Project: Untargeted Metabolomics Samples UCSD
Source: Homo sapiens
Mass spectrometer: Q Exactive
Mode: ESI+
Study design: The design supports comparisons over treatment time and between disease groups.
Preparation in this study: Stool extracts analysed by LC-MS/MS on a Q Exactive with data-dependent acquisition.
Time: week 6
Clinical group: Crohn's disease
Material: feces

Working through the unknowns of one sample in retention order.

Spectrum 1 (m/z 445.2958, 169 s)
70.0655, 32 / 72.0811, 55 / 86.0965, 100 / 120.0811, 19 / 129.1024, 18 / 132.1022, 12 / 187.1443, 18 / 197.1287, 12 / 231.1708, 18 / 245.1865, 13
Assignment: By mass alone: 132.1022 C6H14NO2+, 129.1024 C6H13N2O+, 120.0811 C8H10N+, 86.0965 C5H12N+, 72.0811 C4H10N+, 70.0655 C4H8N+. Commonly read as 120.0811 (phenylalanine immonium), 86.0965 (leucine or isoleucine immonium), 70.0655 (proline immonium), though other structures fit. No formula scored well. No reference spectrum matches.

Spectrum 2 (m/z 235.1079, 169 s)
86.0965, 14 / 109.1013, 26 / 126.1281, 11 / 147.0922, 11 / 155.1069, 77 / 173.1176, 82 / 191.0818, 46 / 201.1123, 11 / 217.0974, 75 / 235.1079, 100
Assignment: C12H15N2O3+; most likely C12H14N2O3 as [M+H]+. No structure assigned.

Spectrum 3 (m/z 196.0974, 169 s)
83.0493, 6 C5H7O+ / 86.0966, 6 / 89.0598, 16 C4H9O2+ / 131.9514, 7 / 154.0865, 100 C8H12NO2+ (loss of C2H2O) / 155.0898, 6 / 178.1229, 8 / 182.0816, 60 C9H12NO3+ (loss of CH2) / 183.0849, 6 / 196.0974, 32 C10H14NO3+ precursor
Assignment: Best ion formula, uncertain: C10H14NO3+. This scan alone may not settle the call. Estimated probability 0.82.

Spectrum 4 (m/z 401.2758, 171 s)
70.0655, 20 C4H8N+ / 72.0811, 28 C4H10N+ / 86.0966, 100 C5H12N+ / 89.0597, 23 / 129.1026, 24 C6H13N2O+ / 133.0863, 12 / 168.0658, 16 C8H10NO3+ / 188.0689, 10 / 193.0976, 39 C10H13N2O2+ / 245.1864, 12 C12H25N2O3+
Assignment: Best ion formula, uncertain: C19H37N4O5+. Estimated probability 0.53.

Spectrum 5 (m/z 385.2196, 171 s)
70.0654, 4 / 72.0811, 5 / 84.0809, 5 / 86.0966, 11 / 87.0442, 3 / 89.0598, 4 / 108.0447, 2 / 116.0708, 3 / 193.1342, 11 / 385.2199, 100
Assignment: By mass alone: 116.0708 C5H10NO2+, 108.0447 C6H6NO+, 89.0598 C4H9O2+, 87.0442 C4H7O2+, 86.0966 C5H12N+, 84.0809 C5H10N+, 72.0811 C4H10N+, 70.0654 C4H8N+. Commonly read as 89.0598 (polyethylene glycol unit), 86.0966 (leucine or isoleucine immonium), 84.0809 (lysine or pipecolate immonium), though other structures fit. No formula scored well. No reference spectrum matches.

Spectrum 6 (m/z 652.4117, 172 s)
70.0654, 9 / 72.0811, 5 / 86.0966, 8 / 87.0442, 14 C4H7O2+ / 89.0598, 100 C4H9O2+ / 120.0808, 4 / 131.0706, 6 C6H11O3+ / 133.0862, 49 C6H13O3+ / 136.0761, 5 / 177.1124, 13 C8H17O4+
Assignment: Likely HO-PEG14-OH, OCCOCCOCCOCCOCCOCCOCCOCCOCCOCCOCCOCCOCCOCCO (C28H58O15, [M+NH4]+). Likely class: Organooxygen compounds. Estimated probability 0.83.
Chance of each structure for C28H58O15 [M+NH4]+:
- HO-PEG14-OH, OCCOCCOCCOCCOCCOCCOCCOCCOCCOCCOCCOCCOCCOCCO (83%)
- other (17%)

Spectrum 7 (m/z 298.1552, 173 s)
120.0810, 1 C8H10N+ / 179.0814, 1 C9H11N2O2+ / 192.0892, 2 C10H12N2O2+• / 220.1203, 4 C12H16N2O2+• / 251.1627, 4 / 268.1081, 4 C15H14N3O2+ (loss of C2H6) / 282.1238, 10 C16H16N3O2+ (loss of CH4) / 283.1316, 10 C16H17N3O2+• / 284.1350, 2 / 298.1551, 100 C17H20N3O2+ precursor
Assignment: [M+H]+ of C17H19N3O2; best candidate, uncertain: COc1ccc2nc(Cc3ncc(C)c(OC)c3C)[nH]c2c1. Likely class: Benzimidazoles. Estimated probability 0.62.
Chance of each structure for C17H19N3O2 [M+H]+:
- COc1ccc2nc(Cc3ncc(C)c(OC)c3C)[nH]c2c1 (62%)
- other (38%)

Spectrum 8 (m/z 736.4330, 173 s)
69.0338, 11 C4H5O+ / 86.0964, 7 / 87.0442, 32 C4H7O2+ / 89.0598, 100 C4H9O2+ / 99.0441, 19 C5H7O2+ / 111.0442, 10 C6H7O2+ / 125.0600, 6 C7H9O2+ / 133.0862, 54 C6H13O3+ / 155.0704, 11 C8H11O3+ / 177.1123, 9 C8H17O4+
Assignment: C32H66NO17+; most likely C32H62O17 as [M+NH4]+. No structure assigned. Estimated probability 0.87.
Chance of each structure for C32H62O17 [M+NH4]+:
- OCCOCCOCCOCCOCCOCCOCCOC1COC2C(OCCOCCOCCOCCOCCOCCO)COC12 (in silico) (12%)
- other (88%)

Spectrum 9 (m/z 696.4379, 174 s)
70.0654, 4 / 86.0966, 4 / 87.0442, 15 C4H7O2+ / 89.0598, 100 C4H9O2+ / 90.0631, 4 / 131.0706, 5 C6H11O3+ / 133.0863, 51 C6H13O3+ / 134.0895, 4 / 175.0967, 2 / 177.1125, 10 C8H17O4+
Assignment: Likely HO-PEG15-OH, OCCOCCOCCOCCOCCOCCOCCOCCOCCOCCOCCOCCOCCOCCOCCO (C30H62O16, [M+NH4]+). Likely class: Organooxygen compounds. Estimated probability 0.88.
Chance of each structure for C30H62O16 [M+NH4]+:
- HO-PEG15-OH, OCCOCCOCCOCCOCCOCCOCCOCCOCCOCCOCCOCCOCCOCCOCCO (88%)
- other (12%)

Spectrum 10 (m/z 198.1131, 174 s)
106.9920, 22 / 110.0602, 14 C6H8NO+ (loss of C4H8O2) / 124.0760, 100 C7H10NO+ (loss of C3H6O2) / 125.0028, 25 / 128.9509, 26 / 138.0917, 20 C8H12NO+ (loss of C2H4O2) / 146.9617, 12 / 158.0030, 24 / 166.0865, 15 C9H12NO2+ (loss of CH4O) / 198.1129, 58 C10H16NO3+ precursor
Assignment: C10H16NO3+; most likely C10H15NO3 as [M+H]+. No structure assigned. Estimated probability 0.75.
Chance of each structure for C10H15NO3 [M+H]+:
- 2-Carbomethoxytropinone, COC(=O)C1C(=O)CC2CCC1N2C (8%)
- (4-ethyl-1-methyl-5-oxo-2H-pyrrol-2-yl) propanoate, CCC(=O)OC1C=C(CC)C(=O)N1C (3%)
- other (89%)

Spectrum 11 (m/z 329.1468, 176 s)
84.0810, 10 C5H10N+ / 86.0965, 11 C5H12N+ / 124.0759, 7 C7H10NO+ / 132.0422, 34 C6H7NNaO+ / 184.0428, 32 / 205.0713, 18 C9H12NNaO3+• / 206.0794, 7 C9H13NNaO3+ / 251.1178, 7 C16H15N2O+ (loss of H7NaO3) / 253.0951, 6 C13H14N2NaO2+ (loss of C3H8O2) / 329.1470, 100 C16H22N2NaO4+ precursor
Assignment: Best ion formula, uncertain: C16H22N2NaO4+. This scan alone may not settle the call. Estimated probability 0.82.

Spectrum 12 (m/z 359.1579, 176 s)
84.0809, 6 C5H10N+ / 86.0965, 4 C5H12N+ / 146.0579, 4 C7H9NNaO+ / 204.0634, 51 C9H11NNaO3+ / 205.0667, 5 / 206.0426, 10 C8H9NNaO4+ / 221.0661, 3 / 232.1121, 4 / 327.1314, 3 C16H20N2NaO4+ (loss of CH4O) / 359.1579, 100 C17H24N2NaO5+ precursor
Assignment: Best ion formula, uncertain: C17H24N2NaO5+. Estimated probability 0.62.

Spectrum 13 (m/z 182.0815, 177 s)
72.9374, 9 / 90.9477, 4 / 113.9639, 69 / 131.9745, 11 / 136.0760, 75 C8H10NO+ (loss of CH2O2) / 137.0793, 5 / 141.9588, 21 / 159.9693, 10 / 164.0706, 100 C9H10NO2+ (loss of H2O) / 165.0741, 10
Assignment: C9H12NO3+; most likely C9H11NO3 as [M+H]+. No structure assigned. Estimated probability 0.90.

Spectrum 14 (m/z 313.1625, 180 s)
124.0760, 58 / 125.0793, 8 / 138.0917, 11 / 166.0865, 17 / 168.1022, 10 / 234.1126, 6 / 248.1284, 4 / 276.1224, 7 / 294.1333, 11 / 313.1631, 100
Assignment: By mass alone: 138.0917 C8H12NO+, 124.0760 C7H10NO+. No formula scored well. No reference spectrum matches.

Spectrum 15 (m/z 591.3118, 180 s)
70.0654, 36 C4H8N+ / 86.0965, 100 C5H12N+ / 89.0598, 40 C4H9O2+ / 120.0810, 15 C8H10N+ / 133.0862, 15 C6H13O3+ / 136.0760, 26 C8H10NO+ / 180.1022, 13 C10H14NO2+ / 199.1809, 40 C11H23N2O+ / 227.1755, 41 C12H23N2O2+ / 343.1655, 11 C19H23N2O4+
Assignment: C26H44N6NaO8+; most likely C26H44N6O8 as [M+Na]+. No structure assigned. Another ion of the same compound would help confirm this. Estimated probability 0.86.

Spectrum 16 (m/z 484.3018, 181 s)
86.0966, 12 C5H12N+ / 95.0605, 12 C5H7N2+ / 110.0715, 100 C5H8N3+ / 112.0872, 14 C5H10N3+ / 156.0769, 60 C6H10N3O2+ / 266.1862, 9 C14H24N3O2+ / 312.1916, 33 C15H26N3O4+ / 313.1953, 7 / 438.2964, 25 C23H40N3O5+ (loss of CH2O2) / 484.3019, 96 C24H42N3O7+ precursor
Assignment: Best ion formula, uncertain: C24H42N3O7+. Estimated probability 0.54.

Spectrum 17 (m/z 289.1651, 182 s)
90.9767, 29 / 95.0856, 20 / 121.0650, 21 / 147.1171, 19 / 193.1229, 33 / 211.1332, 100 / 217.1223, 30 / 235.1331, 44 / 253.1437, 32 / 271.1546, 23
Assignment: Mass differences fit H2O to 271.1546, 2 H2O to 253.1437, 3 H2O to 235.1331. By mass alone: 95.0856 C7H11+. No formula scored well. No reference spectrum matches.

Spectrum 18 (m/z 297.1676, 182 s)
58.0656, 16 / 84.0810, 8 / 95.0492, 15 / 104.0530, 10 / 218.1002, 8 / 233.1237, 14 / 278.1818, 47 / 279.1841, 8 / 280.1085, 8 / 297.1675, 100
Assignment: By mass alone: 95.0492 C6H7O+, 84.0810 C5H10N+, 58.0656 C3H8N+. Commonly read as 84.0810 (lysine or pipecolate immonium), though other structures fit. No formula scored well. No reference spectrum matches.

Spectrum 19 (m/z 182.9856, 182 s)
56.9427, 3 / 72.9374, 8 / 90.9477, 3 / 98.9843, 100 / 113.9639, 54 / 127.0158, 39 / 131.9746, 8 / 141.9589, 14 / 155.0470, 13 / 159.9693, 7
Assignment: Likely inorganic or metal-containing ion. Estimated probability 0.80.

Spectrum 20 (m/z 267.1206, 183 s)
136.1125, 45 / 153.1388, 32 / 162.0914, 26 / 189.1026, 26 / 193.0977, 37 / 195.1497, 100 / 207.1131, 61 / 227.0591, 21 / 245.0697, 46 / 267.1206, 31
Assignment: Ion formula C12H20NaO5+; adduct and structure open. Another ion of the same compound would help confirm this. Much of the strong signal is not assigned to this ion.

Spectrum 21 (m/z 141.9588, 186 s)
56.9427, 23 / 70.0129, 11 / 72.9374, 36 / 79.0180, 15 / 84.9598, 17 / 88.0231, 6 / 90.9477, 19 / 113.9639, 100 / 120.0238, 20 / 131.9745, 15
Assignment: Likely inorganic or metal-containing ion. Estimated probability 0.80.

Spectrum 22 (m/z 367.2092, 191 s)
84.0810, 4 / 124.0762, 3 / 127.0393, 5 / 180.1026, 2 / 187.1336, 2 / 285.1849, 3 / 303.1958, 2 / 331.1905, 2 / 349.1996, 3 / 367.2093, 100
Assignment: Mass differences fit H2O to 349.1996. By mass alone: 127.0393 C6H7O3+, 124.0762 C7H10NO+, 84.0810 C5H10N+. Commonly read as 84.0810 (lysine or pipecolate immonium), though other structures fit. No formula scored well. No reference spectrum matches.

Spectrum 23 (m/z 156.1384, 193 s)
57.0704, 16 C4H9+ (loss of C5H9NO) / 72.0811, 100 C4H10N+ (loss of C5H8O) / 73.0844, 4 / 78.9972, 9 / 97.0077, 12 / 97.0648, 4 / 106.9921, 40 / 110.0714, 5 / 112.1122, 4 C7H14N+ (loss of C2H4O) / 125.0028, 34
Assignment: C9H18NO+; most likely C9H17NO as [M+H]+. No structure assigned. Estimated probability 0.79.

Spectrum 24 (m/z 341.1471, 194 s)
81.0701, 8 C6H9+ / 85.0651, 11 C5H9O+ / 111.0807, 27 C7H11O+ / 146.0582, 12 C7H9NNaO+ / 176.0715, 11 C10H10NO2+ / 184.0432, 33 / 202.0844, 100 C10H13NNaO2+ / 217.0711, 42 C10H12NNaO3+• / 325.1526, 39 / 341.1472, 86 C17H22N2NaO4+ precursor
Assignment: Best ion formula, uncertain: C17H22N2NaO4+. Estimated probability 0.66.

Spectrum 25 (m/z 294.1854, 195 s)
58.0656, 46 C3H8N+ dimethyliminium / 84.0809, 17 C5H10N+ / 191.0858, 14 C15H11+ / 193.1017, 15 C15H13+ / 205.1014, 10 C16H13+ (loss of C4H11NO) / 216.0935, 24 C17H12+• / 231.1169, 41 C18H15+ (loss of C2H9NO) / 276.1748, 100 C20H22N+ (loss of H2O) / 277.1782, 24 / 294.1853, 38 C20H24NO+ precursor
Assignment: Likely E-10-Hydroxyamitriptyline, CN(C)CCC=C1c2ccccc2CC(O)c2ccccc21 (C20H23NO, [M+H]+). Likely class: Dibenzocycloheptenes. Estimated probability 0.73.
Chance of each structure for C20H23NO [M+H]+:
- E-10-Hydroxyamitriptyline, CN(C)CCC=C1c2ccccc2CC(O)c2ccccc21 (73%)
- CN(C)CCCC1(O)c2ccccc2C=Cc2ccccc21 (5%)
- other (22%)

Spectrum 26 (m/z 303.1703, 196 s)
124.0760, 24 C7H10NO+ / 138.0917, 3 / 180.1022, 100 C10H14NO2+ / 181.1055, 11 / 229.1336, 3 / 243.1129, 5 C14H15N2O2+ (loss of C3H8O) / 257.1285, 17 C15H17N2O2+ (loss of C2H6O) / 285.1234, 20 / 286.1268, 4 / 303.1703, 3 C17H23N2O3+ precursor
Assignment: Best ion formula, uncertain: C17H23N2O3+. Estimated probability 0.75.

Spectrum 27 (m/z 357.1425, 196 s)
81.0701, 4 / 86.0965, 5 C5H12N+ / 90.9768, 5 / 211.1444, 6 C11H19N2O2+ / 281.1260, 41 C15H18N2NaO2+ (loss of C2H4O3) / 282.1296, 7 / 325.1161, 100 C16H18N2NaO4+ (loss of CH4O) / 326.1195, 22 / 339.1683, 8 / 357.1426, 29 C17H22N2NaO5+ precursor
Assignment: C17H22N2NaO5+; most likely C17H22N2O5 as [M+Na]+. No structure assigned. Estimated probability 0.77.

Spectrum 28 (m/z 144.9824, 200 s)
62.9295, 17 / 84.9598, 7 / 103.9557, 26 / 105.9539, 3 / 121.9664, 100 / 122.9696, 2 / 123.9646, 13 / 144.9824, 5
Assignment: Likely inorganic or metal-containing ion. Estimated probability 0.80.

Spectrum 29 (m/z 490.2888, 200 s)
70.0654, 14 C4H8N+ / 72.0811, 14 C4H10N+ / 84.0808, 14 C5H10N+ / 86.0966, 29 C5H12N+ / 109.1014, 11 C8H13+ / 120.0810, 32 C8H10N+ / 178.0591, 13 C6H9N3NaO2+ / 335.2201, 32 C18H32NaO4+ / 445.2669, 17 C23H38N2NaO5+ (loss of CH3NO) / 490.2889, 100 C24H41N3NaO6+ precursor
Assignment: C24H41N3NaO6+; most likely C24H41N3O6 as [M+Na]+. No structure assigned. Another ion of the same compound would help confirm this. Estimated probability 0.78.

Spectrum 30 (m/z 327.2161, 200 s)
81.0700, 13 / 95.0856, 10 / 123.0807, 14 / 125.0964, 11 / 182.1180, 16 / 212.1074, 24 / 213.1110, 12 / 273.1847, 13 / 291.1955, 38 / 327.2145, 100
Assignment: Mass differences fit 2 H2O to 291.1955, 3 H2O to 273.1847. By mass alone: 125.0964 C8H13O+, 123.0807 C8H11O+, 95.0856 C7H11+, 81.0700 C6H9+. No formula scored well. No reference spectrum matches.

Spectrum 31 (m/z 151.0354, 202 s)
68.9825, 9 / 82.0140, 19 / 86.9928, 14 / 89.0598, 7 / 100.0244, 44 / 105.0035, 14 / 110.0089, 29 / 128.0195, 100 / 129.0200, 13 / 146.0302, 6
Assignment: Reads as magnesium adduct ion (MgC5H7N2O2+). Estimated probability 0.79.

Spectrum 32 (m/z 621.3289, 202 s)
299.1390, 6 C17H19N2O3+ / 346.1914, 7 C22H24N3O+ / 348.2074, 7 C22H26N3O+ / 358.1517, 4 / 373.1760, 100 C20H25N2O5+ / 374.1793, 20 / 464.2182, 12 C26H30N3O5+ / 465.2245, 8 / 496.2445, 4 C27H34N3O6+ / 497.2516, 4
Assignment: Best ion formula, uncertain: C34H45N4O7+. Estimated probability 0.74.

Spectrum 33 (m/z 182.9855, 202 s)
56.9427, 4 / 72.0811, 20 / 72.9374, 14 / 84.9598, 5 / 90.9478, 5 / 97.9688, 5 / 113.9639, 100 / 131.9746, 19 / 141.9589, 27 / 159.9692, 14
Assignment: Likely inorganic or metal-containing ion. Estimated probability 0.80.

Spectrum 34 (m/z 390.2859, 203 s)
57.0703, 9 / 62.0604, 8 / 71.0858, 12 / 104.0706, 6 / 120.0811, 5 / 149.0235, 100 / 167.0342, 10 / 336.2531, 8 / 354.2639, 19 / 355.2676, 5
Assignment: By mass alone: 104.0706 C4H10NO2+, 71.0858 C5H11+, 62.0604 C2H8NO+, 57.0703 C4H9+. No formula scored well. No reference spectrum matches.
